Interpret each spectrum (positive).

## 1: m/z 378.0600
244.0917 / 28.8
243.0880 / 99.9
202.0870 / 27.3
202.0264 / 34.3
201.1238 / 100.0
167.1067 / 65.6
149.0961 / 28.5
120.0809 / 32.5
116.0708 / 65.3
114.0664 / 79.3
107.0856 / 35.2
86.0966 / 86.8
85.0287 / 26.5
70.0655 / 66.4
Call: By mass alone: 116.0708 C5H10NO2+, 114.0664 C4H8N3O+, 107.0856 C8H11+, 86.0966 C5H12N+, 70.0655 C4H8N+. It comes off at 2.0 min.

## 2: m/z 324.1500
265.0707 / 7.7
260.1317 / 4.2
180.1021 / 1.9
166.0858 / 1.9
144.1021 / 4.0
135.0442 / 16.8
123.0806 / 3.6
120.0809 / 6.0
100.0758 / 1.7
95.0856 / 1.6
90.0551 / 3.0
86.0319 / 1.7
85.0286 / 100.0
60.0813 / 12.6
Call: Best ion formula, uncertain: C15H24NaO6+. What was isolated is the M+1 isotope of that ion. Estimated probability 0.52. It comes off at 2.1 min.

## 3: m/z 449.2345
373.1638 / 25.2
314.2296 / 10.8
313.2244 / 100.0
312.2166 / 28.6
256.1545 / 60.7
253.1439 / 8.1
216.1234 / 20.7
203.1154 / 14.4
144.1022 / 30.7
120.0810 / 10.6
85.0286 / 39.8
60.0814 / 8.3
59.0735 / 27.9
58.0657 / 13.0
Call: By mass alone: 144.1022 C7H14NO2+, 120.0810 C8H10N+, 85.0286 C4H5O2+, 60.0814 C3H10N+, 58.0657 C3H8N+. It comes off at 2.2 min.

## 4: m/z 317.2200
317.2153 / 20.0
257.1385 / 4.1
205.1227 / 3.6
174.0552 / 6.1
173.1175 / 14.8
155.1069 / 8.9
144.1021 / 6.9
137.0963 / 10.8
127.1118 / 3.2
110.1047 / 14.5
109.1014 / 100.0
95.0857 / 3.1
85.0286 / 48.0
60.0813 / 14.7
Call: By mass alone: 155.1069 C9H15O2+, 137.0963 C9H13O+, 109.1014 C8H13+, 85.0286 C4H5O2+, 60.0813 C3H10N+. It comes off at 2.2 min.

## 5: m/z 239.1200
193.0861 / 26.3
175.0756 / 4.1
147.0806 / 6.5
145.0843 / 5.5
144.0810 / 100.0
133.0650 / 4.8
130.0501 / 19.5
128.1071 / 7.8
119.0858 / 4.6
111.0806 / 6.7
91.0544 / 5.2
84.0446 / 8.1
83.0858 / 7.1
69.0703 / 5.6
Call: By mass alone: 144.0810 C10H10N+, 128.1071 C7H14NO+, 111.0806 C7H11O+, 84.0446 C4H6NO+, 83.0858 C6H11+. It comes off at 2.3 min.

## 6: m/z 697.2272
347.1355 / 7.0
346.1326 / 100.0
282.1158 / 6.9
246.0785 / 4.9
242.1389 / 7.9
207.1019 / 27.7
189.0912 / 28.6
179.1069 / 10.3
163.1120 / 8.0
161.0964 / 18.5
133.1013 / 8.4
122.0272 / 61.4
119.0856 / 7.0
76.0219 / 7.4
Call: By mass alone: 163.1120 C11H15O+, 133.1013 C10H13+, 119.0856 C9H11+. It comes off at 2.3 min.

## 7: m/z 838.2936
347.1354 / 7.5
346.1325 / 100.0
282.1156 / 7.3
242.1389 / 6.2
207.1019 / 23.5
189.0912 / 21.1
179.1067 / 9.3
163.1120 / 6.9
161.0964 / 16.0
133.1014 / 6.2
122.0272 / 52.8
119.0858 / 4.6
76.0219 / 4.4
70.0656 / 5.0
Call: By mass alone: 163.1120 C11H15O+, 133.1014 C10H13+, 70.0656 C4H8N+. It comes off at 2.3 min.

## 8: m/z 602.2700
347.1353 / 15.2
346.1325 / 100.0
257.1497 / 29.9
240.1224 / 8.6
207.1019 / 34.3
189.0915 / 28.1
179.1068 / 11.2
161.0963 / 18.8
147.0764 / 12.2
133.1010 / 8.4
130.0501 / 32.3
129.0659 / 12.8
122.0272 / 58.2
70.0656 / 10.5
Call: By mass alone: 147.0764 C5H11N2O3+, 133.1010 C10H13+, 130.0501 C5H8NO3+, 129.0659 C5H9N2O2+, 70.0656 C4H8N+. It comes off at 2.3 min.

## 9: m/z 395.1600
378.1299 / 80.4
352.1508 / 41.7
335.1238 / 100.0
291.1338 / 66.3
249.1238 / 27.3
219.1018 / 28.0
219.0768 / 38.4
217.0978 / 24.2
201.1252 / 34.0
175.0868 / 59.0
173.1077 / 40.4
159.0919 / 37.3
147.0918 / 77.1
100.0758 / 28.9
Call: By mass alone: 173.1077 C11H13N2+, 159.0919 C10H11N2+, 147.0918 C9H11N2+, 100.0758 C5H10NO+. It comes off at 2.3 min.

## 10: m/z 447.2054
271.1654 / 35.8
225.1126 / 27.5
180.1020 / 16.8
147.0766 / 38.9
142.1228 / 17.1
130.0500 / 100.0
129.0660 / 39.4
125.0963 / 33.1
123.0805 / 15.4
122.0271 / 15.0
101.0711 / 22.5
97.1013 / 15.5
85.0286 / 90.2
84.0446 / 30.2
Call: By mass alone: 147.0766 C5H11N2O3+, 130.0500 C5H8NO3+, 129.0660 C5H9N2O2+, 125.0963 C8H13O+, 85.0286 C4H5O2+. Candidate ion formulas, none certain: C22H31N4O4S+ (score 0.12, explains 100%). It comes off at 2.6 min.

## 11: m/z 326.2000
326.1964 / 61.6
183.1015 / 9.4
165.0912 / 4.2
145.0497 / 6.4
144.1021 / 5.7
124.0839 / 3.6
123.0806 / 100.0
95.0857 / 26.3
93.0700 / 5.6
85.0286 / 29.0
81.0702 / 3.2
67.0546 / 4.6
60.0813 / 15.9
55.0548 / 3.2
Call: By mass alone: 123.0806 C8H11O+, 95.0857 C7H11+, 93.0700 C7H9+, 85.0286 C4H5O2+, 60.0813 C3H10N+. Candidate ion formulas, none certain: C14H32NO5S+ (score 0.79, explains 91%). Top candidate: [M+H]+ of C14H31NO5S. It comes off at 2.7 min.

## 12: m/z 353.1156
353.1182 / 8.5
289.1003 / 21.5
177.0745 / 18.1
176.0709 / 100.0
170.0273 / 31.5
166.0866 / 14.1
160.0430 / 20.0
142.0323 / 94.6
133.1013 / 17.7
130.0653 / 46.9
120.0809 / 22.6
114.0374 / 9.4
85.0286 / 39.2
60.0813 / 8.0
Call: Losses from the precursor: CH2O2 + H2O to 289.1003. By mass alone: 133.1013 C10H13+, 130.0653 C9H8N+, 120.0809 C8H10N+, 85.0286 C4H5O2+, 60.0813 C3H10N+. Candidate ion formulas, none certain: C16H21N2O5S+ (score 0.27, explains 89%). It comes off at 2.7 min.

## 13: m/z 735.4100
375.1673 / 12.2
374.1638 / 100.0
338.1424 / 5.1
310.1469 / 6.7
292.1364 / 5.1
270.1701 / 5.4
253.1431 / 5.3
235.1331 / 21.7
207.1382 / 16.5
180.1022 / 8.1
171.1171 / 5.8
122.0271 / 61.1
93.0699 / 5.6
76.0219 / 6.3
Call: By mass alone: 171.1171 C13H15+, 93.0699 C7H9+. Candidate ion formulas, none certain: C35H63N2O12S+ (score 0.25, explains 100%). It comes off at 2.9 min.

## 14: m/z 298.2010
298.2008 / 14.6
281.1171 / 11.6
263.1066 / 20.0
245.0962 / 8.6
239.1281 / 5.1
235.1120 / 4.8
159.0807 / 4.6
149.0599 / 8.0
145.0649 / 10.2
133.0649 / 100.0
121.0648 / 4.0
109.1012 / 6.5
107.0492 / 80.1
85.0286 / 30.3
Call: The ion is C16H28NO4+. Class: Carboxylic acids and derivatives. A better scan would help confirm this. Estimated probability 0.93. It comes off at 3.0 min.

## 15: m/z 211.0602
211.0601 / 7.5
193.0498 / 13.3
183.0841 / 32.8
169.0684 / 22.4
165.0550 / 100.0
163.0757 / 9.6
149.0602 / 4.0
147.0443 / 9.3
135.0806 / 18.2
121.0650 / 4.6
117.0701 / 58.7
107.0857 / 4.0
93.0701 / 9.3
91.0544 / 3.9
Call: Losses from the precursor: H2O to 193.0498, CH2O2 to 165.0550. Ion C10H11O5+, likely [M+H]+ of C10H10O5; structure open. Estimated probability 0.80. It comes off at 3.2 min.

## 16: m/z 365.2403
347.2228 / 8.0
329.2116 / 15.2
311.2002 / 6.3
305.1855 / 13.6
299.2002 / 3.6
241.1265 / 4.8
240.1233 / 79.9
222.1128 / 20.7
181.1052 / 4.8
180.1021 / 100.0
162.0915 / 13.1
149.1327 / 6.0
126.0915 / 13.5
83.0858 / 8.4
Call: By mass alone: 149.1327 C11H17+, 126.0915 C7H12NO+, 83.0858 C6H11+. It comes off at 3.3 min.

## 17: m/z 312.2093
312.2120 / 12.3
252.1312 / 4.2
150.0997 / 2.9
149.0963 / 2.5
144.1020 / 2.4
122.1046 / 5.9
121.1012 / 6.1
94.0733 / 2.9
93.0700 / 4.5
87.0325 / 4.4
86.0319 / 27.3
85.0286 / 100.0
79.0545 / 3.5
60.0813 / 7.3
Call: By mass alone: 121.1012 C9H13+, 85.0286 C4H5O2+, 60.0813 C3H10N+. It comes off at 3.3 min.

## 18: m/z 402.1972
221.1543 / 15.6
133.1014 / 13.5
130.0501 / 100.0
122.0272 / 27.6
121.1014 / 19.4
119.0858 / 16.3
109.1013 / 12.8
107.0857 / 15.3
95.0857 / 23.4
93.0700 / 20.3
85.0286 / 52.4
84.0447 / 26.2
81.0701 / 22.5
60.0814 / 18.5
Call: By mass alone: 130.0501 C5H8NO3+, 95.0857 C7H11+, 85.0286 C4H5O2+, 84.0447 C4H6NO+, 81.0701 C6H9+. It comes off at 3.4 min.

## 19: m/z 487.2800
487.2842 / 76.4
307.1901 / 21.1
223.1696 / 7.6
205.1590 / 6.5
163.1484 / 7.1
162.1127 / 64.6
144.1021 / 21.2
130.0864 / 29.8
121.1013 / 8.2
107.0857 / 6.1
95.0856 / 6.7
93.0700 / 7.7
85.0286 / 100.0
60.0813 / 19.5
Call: Candidate ion formulas, none certain: C27H39N2O6+ (score 0.51, explains 97%). Under C27H39N2O6+: fragment formulas: 162.1127 C7H16NO3+, 85.0286 C4H5O2+. It comes off at 3.5 min.

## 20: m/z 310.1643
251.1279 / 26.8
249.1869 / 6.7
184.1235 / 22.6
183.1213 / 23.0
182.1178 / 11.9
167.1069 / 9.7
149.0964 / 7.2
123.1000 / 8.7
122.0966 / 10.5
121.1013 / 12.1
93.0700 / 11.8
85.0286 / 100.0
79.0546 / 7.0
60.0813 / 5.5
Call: Best ion formula, uncertain: C16H24NO5+. The call may need more than this one scan. Estimated probability 0.66. It comes off at 3.5 min.

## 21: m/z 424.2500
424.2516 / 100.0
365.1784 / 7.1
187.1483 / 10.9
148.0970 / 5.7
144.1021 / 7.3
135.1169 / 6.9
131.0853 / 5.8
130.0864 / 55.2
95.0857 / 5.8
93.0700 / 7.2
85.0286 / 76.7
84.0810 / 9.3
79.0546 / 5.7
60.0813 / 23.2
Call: By mass alone: 144.1021 C7H14NO2+, 130.0864 C6H12NO2+, 85.0286 C4H5O2+, 84.0810 C5H10N+, 60.0813 C3H10N+. Candidate ion formulas, none certain: C23H38NO4S+ (score 0.33, explains 100%); C26H34NO4+ (score 0.11, explains 92%). It comes off at 3.5 min.

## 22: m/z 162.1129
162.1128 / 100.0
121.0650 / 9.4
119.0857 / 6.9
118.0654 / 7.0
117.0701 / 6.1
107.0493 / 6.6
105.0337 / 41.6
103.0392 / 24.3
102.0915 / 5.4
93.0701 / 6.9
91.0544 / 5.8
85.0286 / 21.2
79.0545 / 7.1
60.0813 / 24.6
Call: Losses from the precursor: C3H9N to 103.0392, C2H4O2 to 102.0915. Peaks explained: 103.0392 C4H7O3+, 60.0813 C3H10N+. The ion is C7H16NO3+. It comes off at 3.5 min.

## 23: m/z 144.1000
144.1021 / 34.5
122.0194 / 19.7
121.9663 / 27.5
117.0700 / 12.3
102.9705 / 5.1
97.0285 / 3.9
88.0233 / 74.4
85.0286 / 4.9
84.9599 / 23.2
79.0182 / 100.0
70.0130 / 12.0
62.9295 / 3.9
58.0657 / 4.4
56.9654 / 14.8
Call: No annotation. It comes off at 3.5 min.

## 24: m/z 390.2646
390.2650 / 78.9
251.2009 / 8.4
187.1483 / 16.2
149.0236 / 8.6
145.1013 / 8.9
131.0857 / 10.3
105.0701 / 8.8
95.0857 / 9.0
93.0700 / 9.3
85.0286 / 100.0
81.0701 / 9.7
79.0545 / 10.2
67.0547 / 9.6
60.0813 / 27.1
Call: Tentatively the lipid CAR 16:5 (C23H35NO4, [M+H]+). Estimated probability 0.69. It comes off at 3.5 min.

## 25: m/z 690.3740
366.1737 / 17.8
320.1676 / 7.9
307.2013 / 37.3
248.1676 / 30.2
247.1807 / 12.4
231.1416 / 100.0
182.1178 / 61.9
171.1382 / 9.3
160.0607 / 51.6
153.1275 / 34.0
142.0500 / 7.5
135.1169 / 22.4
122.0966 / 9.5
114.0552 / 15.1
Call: By mass alone: 171.1382 C10H19O2+, 153.1275 C10H17O+, 135.1169 C10H15+, 122.0966 C8H12N+, 114.0552 C5H8NO2+. It comes off at 3.6 min.

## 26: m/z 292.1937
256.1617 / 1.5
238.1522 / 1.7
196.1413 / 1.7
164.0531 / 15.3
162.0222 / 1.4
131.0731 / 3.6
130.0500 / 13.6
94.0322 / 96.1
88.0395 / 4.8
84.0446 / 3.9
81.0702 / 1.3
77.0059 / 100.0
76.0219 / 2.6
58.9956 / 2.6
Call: Candidate ion formulas, none certain: C14H30NO3S+ (score 0.71, explains 75%). Top candidate: [M+H]+ of C14H29NO3S. It comes off at 3.6 min.

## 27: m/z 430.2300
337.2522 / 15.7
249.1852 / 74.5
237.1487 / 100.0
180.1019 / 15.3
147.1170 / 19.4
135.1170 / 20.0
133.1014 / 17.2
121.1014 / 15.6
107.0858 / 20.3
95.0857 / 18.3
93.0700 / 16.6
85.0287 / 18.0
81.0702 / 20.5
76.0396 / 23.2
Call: By mass alone: 147.1170 C11H15+, 135.1170 C10H15+, 107.0858 C8H11+, 81.0702 C6H9+, 76.0396 C2H6NO2+. Candidate ion formulas, none certain: C17H36NO11+ (score 0.20, explains 92%). It comes off at 3.7 min.

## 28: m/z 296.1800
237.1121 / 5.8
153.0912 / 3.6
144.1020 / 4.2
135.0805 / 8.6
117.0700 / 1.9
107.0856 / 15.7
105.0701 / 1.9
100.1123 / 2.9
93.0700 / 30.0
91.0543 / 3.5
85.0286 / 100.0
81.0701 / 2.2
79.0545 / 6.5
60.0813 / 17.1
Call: By mass alone: 135.0805 C9H11O+, 107.0856 C8H11+, 93.0700 C7H9+, 85.0286 C4H5O2+, 60.0813 C3H10N+. It comes off at 3.7 min.

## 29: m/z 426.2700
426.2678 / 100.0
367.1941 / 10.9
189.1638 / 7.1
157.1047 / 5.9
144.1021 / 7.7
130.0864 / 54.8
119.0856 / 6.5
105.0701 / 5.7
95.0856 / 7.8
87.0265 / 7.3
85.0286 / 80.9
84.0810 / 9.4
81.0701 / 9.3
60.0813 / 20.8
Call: Best ion formula, uncertain: C19H40NO9+. This ion alone may not settle the call. Estimated probability 0.58. It comes off at 3.8 min.

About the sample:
Sample origin: Homo sapiens
MS platform: Q Exactive
Preparation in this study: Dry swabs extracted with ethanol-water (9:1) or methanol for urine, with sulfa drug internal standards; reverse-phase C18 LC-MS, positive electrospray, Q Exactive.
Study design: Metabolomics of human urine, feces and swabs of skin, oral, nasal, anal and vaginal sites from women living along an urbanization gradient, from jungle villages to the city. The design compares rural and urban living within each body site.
Extract: methanol
Method: C18 positive ESI, Q Exactive
Material: urine
Clinical group: healthy
Study: Amerindians UrbanizationGradient
